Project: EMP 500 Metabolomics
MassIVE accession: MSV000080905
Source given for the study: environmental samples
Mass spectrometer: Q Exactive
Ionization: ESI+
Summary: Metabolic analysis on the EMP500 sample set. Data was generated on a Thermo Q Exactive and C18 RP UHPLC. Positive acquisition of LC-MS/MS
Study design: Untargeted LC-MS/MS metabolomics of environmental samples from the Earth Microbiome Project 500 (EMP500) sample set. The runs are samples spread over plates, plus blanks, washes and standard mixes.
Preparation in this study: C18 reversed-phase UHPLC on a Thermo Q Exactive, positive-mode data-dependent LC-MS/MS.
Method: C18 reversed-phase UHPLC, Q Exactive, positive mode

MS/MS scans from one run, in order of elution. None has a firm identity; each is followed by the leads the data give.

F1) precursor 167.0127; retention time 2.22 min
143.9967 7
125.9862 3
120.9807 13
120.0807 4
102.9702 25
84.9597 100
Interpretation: Likely inorganic or metal-containing ion. Confidence 0.80.

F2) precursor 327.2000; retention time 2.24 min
327.2029 2 precursor
283.1745 15 C12H27O7+ loss of C2H4O
177.1121 11 C8H17O4+ from *CCOCCOCCOCCO
133.0859 55 C6H13O3+ from *CCOCCOCCO
107.0703 2
89.0597 100 C4H9O2+ from *CCOCCO
87.0441 8 C4H7O2+
73.0287 14 C3H5O2+
Interpretation: [M+H]+ of C14H30O8, probably heptaethylene glycol, OCCOCCOCCOCCOCCOCCOCCO. Confidence 0.74.
Possible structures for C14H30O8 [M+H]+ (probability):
- 74% heptaethylene glycol, OCCOCCOCCOCCOCCOCCOCCO
- 26% something else

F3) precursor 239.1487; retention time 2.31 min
239.1486 5 precursor
195.1226 13 C8H19O5+ loss of C2H4O
177.1126 4 C8H17O4+ from *CCOCCOCCOCCO
151.0967 3
133.0858 39 C6H13O3+ from *CCOCCOCCO
107.0700 4
90.0632 3
89.0597 100 C4H9O2+ from *CCOCCO
87.0440 3
73.0286 12 C3H5O2+
Interpretation: [M+H]+ of C10H22O6, probably pentaethylene glycol, OCCOCCOCCOCCOCCO. Class: Organooxygen compounds. Confidence 0.88.
Possible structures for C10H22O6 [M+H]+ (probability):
- 88% pentaethylene glycol, OCCOCCOCCOCCOCCO
- 12% something else

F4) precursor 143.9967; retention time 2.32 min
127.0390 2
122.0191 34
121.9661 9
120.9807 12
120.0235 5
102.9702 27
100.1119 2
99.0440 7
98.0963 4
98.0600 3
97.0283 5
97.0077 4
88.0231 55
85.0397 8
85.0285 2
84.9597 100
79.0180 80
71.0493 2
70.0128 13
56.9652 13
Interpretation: Fragments with one fitting formula: 79.0180 C5H3O+.

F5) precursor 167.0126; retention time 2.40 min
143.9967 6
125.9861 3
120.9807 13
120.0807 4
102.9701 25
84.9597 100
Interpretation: Likely inorganic or metal-containing ion. Confidence 0.80.

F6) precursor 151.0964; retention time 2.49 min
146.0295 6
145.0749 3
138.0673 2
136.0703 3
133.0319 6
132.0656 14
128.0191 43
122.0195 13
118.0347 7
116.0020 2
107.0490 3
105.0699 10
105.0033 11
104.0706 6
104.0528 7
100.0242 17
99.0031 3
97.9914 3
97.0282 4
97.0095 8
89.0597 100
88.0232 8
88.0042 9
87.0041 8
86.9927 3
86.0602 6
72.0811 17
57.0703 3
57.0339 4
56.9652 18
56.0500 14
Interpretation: Likely formula C6H14O4 ([M+H]+, ion C6H15O4+). Some main peaks are unassigned, so the spectrum may be mixed.

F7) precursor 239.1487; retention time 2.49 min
239.1481 5 precursor
195.1226 12 C8H19O5+ loss of C2H4O
177.1124 5 C8H17O4+ from *CCOCCOCCOCCO
151.0958 5 C6H15O4+ from *OCCOCCOCCO
133.0859 38 C6H13O3+ from *CCOCCOCCO
107.0703 3
89.0597 100 C4H9O2+ from *CCOCCO
87.0441 4 C4H7O2+
73.0286 12 C3H5O2+
Interpretation: [M+H]+ of C10H22O6, probably pentaethylene glycol, OCCOCCOCCOCCOCCO. Confidence 0.88.
Possible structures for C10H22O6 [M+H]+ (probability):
- 88% pentaethylene glycol, OCCOCCOCCOCCOCCO
- 12% something else

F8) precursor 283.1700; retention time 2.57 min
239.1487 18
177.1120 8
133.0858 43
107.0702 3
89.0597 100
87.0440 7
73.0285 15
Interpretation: Fragments with one fitting formula: 89.0597 C4H9O2+, 87.0440 C4H7O2+, 73.0285 C3H5O2+.

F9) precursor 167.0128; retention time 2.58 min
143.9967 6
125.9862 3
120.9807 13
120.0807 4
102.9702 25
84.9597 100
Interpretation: Likely inorganic or metal-containing ion. Confidence 0.80.

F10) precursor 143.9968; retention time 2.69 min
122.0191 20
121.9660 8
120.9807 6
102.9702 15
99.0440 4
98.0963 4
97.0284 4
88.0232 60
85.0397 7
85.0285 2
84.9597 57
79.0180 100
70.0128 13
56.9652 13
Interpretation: Fragments with one fitting formula: 79.0180 C5H3O+.

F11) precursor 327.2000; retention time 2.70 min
327.2014 6 precursor
283.1751 12 C12H27O7+ loss of C2H4O
177.1121 9 C8H17O4+ from *CCOCCOCCOCCO
133.0859 54 C6H13O3+ from *CCOCCOCCO
89.0597 100 C4H9O2+ from *CCOCCO
87.0438 8 C4H7O2+
73.0286 17 C3H5O2+
Interpretation: [M+H]+ of C14H30O8, probably heptaethylene glycol, OCCOCCOCCOCCOCCOCCOCCO. Class: Organooxygen compounds. Confidence 0.74.
Possible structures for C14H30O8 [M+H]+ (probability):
- 74% heptaethylene glycol, OCCOCCOCCOCCOCCOCCOCCO
- 26% something else

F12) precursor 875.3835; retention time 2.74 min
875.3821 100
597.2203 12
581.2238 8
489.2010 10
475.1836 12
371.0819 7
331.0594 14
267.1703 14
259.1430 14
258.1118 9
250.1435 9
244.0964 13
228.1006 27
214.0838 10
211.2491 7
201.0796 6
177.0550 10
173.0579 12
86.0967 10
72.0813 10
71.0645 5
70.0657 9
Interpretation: Fragments with one fitting formula: 86.0967 C5H12N+, 72.0813 C4H10N+, 70.0657 C4H8N+.

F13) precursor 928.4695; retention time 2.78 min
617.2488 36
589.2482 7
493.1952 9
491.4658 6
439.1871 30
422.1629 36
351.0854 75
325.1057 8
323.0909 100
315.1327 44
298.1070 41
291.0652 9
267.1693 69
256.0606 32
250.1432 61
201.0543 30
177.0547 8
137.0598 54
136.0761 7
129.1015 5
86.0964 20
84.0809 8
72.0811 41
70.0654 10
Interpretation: Fragments with one fitting formula: 136.0761 C8H10NO+, 86.0964 C5H12N+, 84.0809 C5H10N+, 72.0811 C4H10N+, 70.0654 C4H8N+.

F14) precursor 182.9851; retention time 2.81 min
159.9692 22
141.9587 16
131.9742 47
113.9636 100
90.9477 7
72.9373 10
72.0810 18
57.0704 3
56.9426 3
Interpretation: Likely inorganic or metal-containing ion. Confidence 0.80.

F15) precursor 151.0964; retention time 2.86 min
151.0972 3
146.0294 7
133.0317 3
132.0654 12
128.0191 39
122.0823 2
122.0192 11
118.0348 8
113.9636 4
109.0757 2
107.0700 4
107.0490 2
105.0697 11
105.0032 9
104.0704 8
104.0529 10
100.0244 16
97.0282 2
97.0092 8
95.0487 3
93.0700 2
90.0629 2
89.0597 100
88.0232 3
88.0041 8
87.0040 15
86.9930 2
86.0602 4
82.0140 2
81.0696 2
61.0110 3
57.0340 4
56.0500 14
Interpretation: Likely formula C6H14O4 ([M+H]+, ion C6H15O4+). Some main peaks are unassigned, so the spectrum may be mixed.

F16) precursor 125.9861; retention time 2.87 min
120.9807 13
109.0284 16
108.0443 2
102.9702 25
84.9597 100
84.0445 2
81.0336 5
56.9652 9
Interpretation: Likely calcium adduct ion: CaC3H4NO2+. Confidence 0.65.
